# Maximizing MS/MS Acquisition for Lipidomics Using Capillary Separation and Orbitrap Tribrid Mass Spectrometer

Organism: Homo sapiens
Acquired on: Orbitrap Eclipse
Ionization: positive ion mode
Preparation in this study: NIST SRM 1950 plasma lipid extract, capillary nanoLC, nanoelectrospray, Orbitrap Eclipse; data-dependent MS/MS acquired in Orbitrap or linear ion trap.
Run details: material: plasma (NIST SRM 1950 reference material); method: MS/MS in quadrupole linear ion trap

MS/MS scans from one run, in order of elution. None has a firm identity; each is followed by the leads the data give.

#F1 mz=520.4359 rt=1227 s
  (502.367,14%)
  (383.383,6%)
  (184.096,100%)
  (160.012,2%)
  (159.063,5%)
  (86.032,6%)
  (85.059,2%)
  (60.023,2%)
Candidate ion formulas, none certain: C32H58NO4+ (30% of fragment height).

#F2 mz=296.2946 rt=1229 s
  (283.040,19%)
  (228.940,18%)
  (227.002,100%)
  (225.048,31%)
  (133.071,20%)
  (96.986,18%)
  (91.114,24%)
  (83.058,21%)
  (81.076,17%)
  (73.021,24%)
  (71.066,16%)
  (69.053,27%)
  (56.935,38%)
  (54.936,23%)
Ion formula probably C19H38NO+. Another ion of the same compound would help confirm this. Some main peaks are unassigned, so the spectrum may be mixed.

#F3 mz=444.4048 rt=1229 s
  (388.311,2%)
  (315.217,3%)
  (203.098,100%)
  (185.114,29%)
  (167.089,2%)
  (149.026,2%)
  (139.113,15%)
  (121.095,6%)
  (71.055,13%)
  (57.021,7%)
Ion formula probably C26H54NO4+. Some main peaks are unassigned, so the spectrum may be mixed.

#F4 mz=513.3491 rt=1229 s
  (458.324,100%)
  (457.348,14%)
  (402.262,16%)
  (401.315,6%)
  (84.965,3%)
Ion formula probably C32H50O3P+. A better scan would help confirm this. Some main peaks are unassigned, so the spectrum may be mixed.

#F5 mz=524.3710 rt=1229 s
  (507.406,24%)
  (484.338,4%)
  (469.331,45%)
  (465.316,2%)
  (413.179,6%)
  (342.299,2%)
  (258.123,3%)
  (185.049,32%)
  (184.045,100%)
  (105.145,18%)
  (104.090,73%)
Composition C26H55NO7P+; not identified further. Some main peaks are unassigned, so the spectrum may be mixed.

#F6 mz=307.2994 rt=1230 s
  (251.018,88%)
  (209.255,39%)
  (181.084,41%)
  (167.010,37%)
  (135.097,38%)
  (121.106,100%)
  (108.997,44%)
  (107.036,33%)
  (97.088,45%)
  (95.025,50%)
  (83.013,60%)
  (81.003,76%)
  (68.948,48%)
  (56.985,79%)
Composition C21H39O+; not identified further. A better scan would help confirm this.

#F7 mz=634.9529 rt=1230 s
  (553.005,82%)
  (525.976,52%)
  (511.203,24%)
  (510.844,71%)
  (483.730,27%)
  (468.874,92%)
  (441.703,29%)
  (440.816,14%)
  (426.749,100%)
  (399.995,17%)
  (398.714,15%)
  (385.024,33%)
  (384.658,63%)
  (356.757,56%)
Likely inorganic or metal-containing ion.

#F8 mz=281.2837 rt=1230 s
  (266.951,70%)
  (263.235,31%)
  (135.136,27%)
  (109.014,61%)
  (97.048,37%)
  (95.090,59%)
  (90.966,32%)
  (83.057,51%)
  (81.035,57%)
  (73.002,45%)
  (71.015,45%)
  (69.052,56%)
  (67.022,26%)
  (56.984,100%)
Composition C19H37O+; not identified further. A better scan would help confirm this. Some main peaks are unassigned, so the spectrum may be mixed.

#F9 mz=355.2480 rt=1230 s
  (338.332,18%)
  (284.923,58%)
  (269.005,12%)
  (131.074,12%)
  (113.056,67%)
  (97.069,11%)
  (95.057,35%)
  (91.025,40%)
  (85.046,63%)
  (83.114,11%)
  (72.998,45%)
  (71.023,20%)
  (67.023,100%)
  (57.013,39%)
Unassigned.

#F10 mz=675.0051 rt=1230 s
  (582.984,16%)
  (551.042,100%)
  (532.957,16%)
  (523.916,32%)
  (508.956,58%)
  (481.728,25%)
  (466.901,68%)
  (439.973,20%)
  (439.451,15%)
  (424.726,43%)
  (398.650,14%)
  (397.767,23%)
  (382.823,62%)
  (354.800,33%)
Likely inorganic or metal-containing ion.

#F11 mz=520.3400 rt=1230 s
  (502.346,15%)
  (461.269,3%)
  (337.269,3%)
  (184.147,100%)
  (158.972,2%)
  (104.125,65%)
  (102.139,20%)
Composition C26H51NO7P+; not identified further. A better scan would help confirm this.

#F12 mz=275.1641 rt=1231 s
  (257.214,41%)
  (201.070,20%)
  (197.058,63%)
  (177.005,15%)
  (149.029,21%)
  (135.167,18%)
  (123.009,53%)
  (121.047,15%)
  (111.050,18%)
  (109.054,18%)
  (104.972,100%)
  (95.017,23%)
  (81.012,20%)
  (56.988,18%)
No confident match or formula.

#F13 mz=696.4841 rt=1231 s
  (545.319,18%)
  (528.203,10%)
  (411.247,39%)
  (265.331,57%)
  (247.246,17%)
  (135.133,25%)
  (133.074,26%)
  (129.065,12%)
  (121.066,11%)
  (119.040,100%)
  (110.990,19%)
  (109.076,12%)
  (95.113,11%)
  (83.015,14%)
Unassigned.

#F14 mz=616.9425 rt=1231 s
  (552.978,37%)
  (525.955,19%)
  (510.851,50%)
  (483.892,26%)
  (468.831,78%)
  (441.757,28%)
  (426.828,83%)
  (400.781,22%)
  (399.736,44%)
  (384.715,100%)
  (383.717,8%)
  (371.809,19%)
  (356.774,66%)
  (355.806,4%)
Likely inorganic or metal-containing ion.

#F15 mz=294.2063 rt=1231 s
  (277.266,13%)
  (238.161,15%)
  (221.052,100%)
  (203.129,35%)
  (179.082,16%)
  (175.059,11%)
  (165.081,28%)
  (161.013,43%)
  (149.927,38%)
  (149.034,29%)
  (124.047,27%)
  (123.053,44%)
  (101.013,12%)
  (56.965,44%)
Ion formula probably C17H28NO3+. Some main peaks are unassigned, so the spectrum may be mixed.

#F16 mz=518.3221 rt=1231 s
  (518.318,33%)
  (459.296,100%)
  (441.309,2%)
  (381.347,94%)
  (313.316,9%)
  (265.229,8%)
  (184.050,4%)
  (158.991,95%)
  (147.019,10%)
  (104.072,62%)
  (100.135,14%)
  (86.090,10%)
Ion formula probably C24H50NNaO7P+. A better scan would help confirm this.

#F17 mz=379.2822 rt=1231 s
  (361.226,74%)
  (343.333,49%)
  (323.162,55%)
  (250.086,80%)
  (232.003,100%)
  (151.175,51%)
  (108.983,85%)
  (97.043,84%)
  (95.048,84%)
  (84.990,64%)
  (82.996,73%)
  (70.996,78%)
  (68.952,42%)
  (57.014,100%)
Ion formula probably C21H40NaO4+. Another ion of the same compound would help confirm this.

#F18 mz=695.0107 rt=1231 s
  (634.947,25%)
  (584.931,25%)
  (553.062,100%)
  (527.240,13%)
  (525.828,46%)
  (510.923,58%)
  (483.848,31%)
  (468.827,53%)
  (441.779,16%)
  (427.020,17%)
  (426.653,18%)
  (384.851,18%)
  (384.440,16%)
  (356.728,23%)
Likely inorganic or metal-containing ion.

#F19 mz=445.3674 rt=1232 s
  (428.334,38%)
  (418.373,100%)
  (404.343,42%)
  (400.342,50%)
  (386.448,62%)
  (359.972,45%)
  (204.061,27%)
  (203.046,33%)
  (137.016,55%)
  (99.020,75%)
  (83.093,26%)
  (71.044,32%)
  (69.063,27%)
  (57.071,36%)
Composition C29H49O3+; not identified further. A better scan would help confirm this. Some main peaks are unassigned, so the spectrum may be mixed.

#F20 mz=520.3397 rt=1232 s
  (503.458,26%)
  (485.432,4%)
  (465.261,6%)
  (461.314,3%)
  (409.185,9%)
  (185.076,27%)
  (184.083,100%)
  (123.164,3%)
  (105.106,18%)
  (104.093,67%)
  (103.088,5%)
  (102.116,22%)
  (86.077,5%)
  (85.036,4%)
Ion formula probably C26H51NO7P+. A better scan would help confirm this.

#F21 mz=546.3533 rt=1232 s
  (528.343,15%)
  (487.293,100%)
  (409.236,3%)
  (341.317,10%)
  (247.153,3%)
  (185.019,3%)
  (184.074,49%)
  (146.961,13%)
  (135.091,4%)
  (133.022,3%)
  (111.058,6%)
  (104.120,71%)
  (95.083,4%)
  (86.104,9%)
Composition C26H54NNaO7P+; not identified further. Another ion of the same compound would help confirm this. Some main peaks are unassigned, so the spectrum may be mixed.

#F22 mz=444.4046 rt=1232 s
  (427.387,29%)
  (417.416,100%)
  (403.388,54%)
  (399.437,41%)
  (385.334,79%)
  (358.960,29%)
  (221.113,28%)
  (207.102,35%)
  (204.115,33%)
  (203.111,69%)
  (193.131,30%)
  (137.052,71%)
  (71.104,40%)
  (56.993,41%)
Ion formula probably C26H54NO4+. Some main peaks are unassigned, so the spectrum may be mixed.

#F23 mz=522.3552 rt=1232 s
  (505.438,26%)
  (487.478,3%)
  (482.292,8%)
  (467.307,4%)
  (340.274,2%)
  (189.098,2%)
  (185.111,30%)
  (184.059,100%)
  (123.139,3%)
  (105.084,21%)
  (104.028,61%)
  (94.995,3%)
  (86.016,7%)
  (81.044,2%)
Ion formula probably C26H53NO7P+.

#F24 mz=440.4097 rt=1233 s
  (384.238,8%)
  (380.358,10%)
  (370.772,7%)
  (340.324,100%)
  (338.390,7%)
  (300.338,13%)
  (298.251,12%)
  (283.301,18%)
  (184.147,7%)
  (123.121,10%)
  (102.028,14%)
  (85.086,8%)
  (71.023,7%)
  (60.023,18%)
Ion formula probably C27H54NO3+.

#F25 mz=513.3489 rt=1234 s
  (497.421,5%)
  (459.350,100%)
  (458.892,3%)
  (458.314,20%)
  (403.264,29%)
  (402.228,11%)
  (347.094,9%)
Ion formula probably C32H50O3P+. A better scan would help confirm this. Some main peaks are unassigned, so the spectrum may be mixed.

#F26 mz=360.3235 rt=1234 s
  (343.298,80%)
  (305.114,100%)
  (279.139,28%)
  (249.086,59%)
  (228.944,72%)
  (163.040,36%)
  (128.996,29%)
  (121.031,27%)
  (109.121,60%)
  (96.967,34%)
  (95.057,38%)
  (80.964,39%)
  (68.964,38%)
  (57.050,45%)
Ion formula probably C22H43NNaO+. Another ion of the same compound would help confirm this. Some main peaks are unassigned, so the spectrum may be mixed.

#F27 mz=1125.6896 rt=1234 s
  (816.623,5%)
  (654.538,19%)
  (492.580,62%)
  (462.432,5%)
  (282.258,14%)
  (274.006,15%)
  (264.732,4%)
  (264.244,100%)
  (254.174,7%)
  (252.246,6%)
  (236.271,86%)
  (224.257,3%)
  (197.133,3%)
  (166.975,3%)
Composition C55H101N2O21+; not identified further. A better scan would help confirm this. Some main peaks are unassigned, so the spectrum may be mixed.

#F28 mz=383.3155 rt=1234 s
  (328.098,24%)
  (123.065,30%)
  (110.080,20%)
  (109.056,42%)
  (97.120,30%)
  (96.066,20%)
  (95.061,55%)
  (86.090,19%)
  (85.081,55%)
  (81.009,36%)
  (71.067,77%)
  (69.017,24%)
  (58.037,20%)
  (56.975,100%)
Composition C23H43O4+; not identified further. A better scan would help confirm this. Some main peaks are unassigned, so the spectrum may be mixed.

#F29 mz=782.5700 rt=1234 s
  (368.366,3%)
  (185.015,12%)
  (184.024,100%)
Ion C44H81NO8P+, likely [M+H]+ of C44H80NO8P; structure open.
Fragment ions: 184.024 C7H6NO5+
